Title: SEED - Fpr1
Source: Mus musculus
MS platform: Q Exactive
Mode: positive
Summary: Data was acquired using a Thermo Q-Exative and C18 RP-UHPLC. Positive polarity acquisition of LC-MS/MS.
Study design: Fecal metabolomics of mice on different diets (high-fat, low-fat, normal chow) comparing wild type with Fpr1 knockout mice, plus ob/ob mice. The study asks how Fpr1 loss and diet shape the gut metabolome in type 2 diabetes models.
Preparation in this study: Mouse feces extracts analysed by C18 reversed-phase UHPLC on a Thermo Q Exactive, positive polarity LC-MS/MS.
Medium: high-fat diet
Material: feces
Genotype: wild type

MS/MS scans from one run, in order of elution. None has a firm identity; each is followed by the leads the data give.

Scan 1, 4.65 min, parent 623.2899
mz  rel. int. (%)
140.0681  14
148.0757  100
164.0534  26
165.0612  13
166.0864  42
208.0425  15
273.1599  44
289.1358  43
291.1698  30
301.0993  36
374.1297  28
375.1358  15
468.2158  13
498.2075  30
Ion formula probably C33H43N4O6S+.
Peak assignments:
374.1297: C19H22N2O4S+•
291.1698: C16H23N2O3+
273.1599: C16H21N2O2+
208.0425: C10H10NO2S+
166.0864: C9H12NO2+
164.0534: C9H10NS+
148.0757: C9H10NO+

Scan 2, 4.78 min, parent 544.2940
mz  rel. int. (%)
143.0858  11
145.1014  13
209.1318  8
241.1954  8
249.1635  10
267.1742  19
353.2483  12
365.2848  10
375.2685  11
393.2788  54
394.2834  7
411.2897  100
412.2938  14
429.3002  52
Ion C27H46NO8S+, likely [M+NH4]+ of C27H42O8S; structure open.

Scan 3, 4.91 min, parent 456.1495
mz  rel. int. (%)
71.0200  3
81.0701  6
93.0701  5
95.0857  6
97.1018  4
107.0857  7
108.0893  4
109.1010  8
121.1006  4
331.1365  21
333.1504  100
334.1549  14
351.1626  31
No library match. No confident formula. Low-mass fragments fit 109.1010 C8H13+, 107.0857 C8H11+, 95.0857 C7H11+, 81.0701 C6H9+.

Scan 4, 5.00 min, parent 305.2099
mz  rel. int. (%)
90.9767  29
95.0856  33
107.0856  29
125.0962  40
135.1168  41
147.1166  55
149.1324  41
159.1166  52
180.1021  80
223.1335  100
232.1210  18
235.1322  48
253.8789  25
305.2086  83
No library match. No confident formula. Low-mass fragments fit 159.1166 C12H15+, 149.1324 C11H17+, 147.1166 C11H15+, 135.1168 C10H15+, 125.0962 C8H13O+, 107.0856 C8H11+, 95.0856 C7H11+.

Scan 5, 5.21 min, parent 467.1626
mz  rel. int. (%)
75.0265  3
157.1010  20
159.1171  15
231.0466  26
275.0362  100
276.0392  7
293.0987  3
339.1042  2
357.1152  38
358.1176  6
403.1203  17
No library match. No confident formula. Low-mass fragments fit 159.1171 C12H15+, 157.1010 C12H13+.

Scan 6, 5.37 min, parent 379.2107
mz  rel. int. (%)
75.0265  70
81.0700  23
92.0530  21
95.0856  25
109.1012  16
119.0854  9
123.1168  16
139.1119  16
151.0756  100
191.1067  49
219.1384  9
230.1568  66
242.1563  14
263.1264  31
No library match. No confident formula. Low-mass fragments fit 151.0756 C9H11O2+, 139.1119 C9H15O+, 123.1168 C9H15+, 119.0854 C9H11+, 109.1012 C8H13+, 95.0856 C7H11+, 81.0700 C6H9+.

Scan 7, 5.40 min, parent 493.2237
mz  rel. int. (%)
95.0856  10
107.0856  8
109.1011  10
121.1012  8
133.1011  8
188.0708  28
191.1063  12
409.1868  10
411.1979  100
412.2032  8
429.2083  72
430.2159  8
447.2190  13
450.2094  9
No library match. No confident formula. Precursor loses CH2O2 to 447.2190, CH2O2 + H2O to 429.2083. Low-mass fragments fit 133.1011 C10H13+, 121.1012 C9H13+, 109.1011 C8H13+, 107.0856 C8H11+, 95.0856 C7H11+.

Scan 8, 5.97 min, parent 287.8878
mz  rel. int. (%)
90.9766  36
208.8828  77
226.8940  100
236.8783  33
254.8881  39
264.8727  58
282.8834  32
Reads as inorganic or metal-containing ion.

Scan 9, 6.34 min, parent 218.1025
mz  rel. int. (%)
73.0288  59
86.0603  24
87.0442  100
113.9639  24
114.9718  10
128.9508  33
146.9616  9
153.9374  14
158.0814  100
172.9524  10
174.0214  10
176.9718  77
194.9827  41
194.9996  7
Ion formula probably C9H16NO5+. This spectrum alone may not be enough to confirm it.
Peak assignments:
158.0814: C7H12NO3+ (loss of C2H4O2)
87.0442: C4H7O2+
86.0603: C4H8NO+
73.0288: C3H5O2+

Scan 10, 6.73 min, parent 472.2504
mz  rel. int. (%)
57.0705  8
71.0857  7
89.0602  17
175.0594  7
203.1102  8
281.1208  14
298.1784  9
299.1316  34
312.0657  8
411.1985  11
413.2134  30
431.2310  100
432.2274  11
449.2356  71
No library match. No confident formula. Low-mass fragments fit 89.0602 C4H9O2+, 71.0857 C5H11+, 57.0705 C4H9+. Commonly read as 89.0602 (polyethylene glycol unit), though other structures fit.

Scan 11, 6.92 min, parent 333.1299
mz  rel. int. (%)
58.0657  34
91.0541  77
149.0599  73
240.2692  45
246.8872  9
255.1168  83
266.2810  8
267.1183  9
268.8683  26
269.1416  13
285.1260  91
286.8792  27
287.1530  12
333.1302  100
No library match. Candidate ion formulas, none certain: C14H25N2O3S2+ (51% of fragment height). Precursor loses CH4S to 285.1260. Low-mass fragments fit 91.0541 C7H7+, 58.0657 C3H8N+. Commonly read as 91.0541 (benzyl or tropylium), though other structures fit.

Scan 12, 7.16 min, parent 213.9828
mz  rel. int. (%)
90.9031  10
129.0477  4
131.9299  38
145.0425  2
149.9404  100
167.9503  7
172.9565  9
Reads as inorganic or metal-containing ion.

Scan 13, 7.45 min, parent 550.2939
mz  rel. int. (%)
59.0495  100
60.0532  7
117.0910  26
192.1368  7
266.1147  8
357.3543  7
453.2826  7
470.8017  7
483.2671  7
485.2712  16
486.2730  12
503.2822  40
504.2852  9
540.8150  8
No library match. No confident formula. Low-mass fragments fit 117.0910 C6H13O2+, 59.0495 C3H7O+.

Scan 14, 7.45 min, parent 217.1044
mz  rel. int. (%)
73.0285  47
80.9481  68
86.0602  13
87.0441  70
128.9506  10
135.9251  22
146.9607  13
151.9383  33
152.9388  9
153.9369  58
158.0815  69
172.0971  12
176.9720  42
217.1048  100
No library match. No confident formula. Low-mass fragments fit 172.0971 C8H14NO3+, 158.0815 C7H12NO3+, 86.0602 C4H8NO+.

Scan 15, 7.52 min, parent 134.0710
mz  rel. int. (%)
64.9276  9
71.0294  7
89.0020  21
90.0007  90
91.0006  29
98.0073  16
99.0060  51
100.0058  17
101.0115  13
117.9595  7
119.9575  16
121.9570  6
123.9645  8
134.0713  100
Ion formula probably C7H8N3+. Possibly formed in the source. Much of the strong signal is not assigned to this ion.

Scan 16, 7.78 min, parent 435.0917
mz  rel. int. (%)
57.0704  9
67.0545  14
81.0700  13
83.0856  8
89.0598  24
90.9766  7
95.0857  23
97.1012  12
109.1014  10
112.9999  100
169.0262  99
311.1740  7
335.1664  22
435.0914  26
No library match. Candidate ion formulas, none certain: C12H25N2O11P2+ (77% of fragment height). Low-mass fragments fit 109.1014 C8H13+, 97.1012 C7H13+, 95.0857 C7H11+, 89.0598 C4H9O2+, 83.0856 C6H11+, 81.0700 C6H9+, 67.0545 C5H7+, 57.0704 C4H9+. Commonly read as 89.0598 (polyethylene glycol unit), though other structures fit.

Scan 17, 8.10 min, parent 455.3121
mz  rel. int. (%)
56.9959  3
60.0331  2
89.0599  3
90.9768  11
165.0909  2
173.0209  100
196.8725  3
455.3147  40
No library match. Candidate ion formulas, none certain: C22H48O7P+ (62% of fragment height).

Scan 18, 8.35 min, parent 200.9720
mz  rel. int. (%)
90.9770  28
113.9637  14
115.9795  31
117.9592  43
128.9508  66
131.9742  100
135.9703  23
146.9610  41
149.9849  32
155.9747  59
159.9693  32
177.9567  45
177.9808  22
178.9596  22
Probably not a sample metabolite as such: iron adduct ion, FeC5H7NO4+. This scan alone may not settle the call.

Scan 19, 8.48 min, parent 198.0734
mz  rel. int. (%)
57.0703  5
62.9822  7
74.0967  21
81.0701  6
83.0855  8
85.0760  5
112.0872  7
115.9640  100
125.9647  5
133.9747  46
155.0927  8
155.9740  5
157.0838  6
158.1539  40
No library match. No confident formula. Low-mass fragments fit 74.0967 C4H12N+, 57.0703 C4H9+.

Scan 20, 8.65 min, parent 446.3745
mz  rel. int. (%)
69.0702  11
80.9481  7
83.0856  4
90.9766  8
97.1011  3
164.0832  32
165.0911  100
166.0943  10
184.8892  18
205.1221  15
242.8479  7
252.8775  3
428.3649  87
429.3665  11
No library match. Candidate ion formulas, none certain: C27H48N3O2+ (64% of fragment height). The first would be C27H47N3O2 as [M+H]+. If C27H48N3O2+: fragment formulas: 428.3649 C27H46N3O+, 205.1221 C13H17O2+, 165.0911 C10H13O2+, 69.0702 C5H9+. Precursor loses H2O to 428.3649.

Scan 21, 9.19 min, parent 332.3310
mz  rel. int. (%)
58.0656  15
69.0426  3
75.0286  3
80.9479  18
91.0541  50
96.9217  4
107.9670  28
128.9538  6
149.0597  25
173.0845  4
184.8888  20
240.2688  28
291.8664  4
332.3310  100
[M]+ of C23H42N: Benzyl-dimethyl-tetradecylammonium, CCCCCCCCCCCCCC[N+](C)(C)Cc1ccccc1, or an isomer much like it.

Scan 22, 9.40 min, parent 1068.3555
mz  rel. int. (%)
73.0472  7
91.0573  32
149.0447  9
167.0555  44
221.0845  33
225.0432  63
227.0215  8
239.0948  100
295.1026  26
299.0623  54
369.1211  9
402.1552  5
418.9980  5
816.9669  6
Reads as siloxane background ion.

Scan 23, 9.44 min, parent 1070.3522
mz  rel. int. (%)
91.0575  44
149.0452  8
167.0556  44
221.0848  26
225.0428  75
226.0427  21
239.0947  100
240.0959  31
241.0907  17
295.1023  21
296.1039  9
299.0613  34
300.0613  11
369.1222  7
Reads as siloxane background ion.
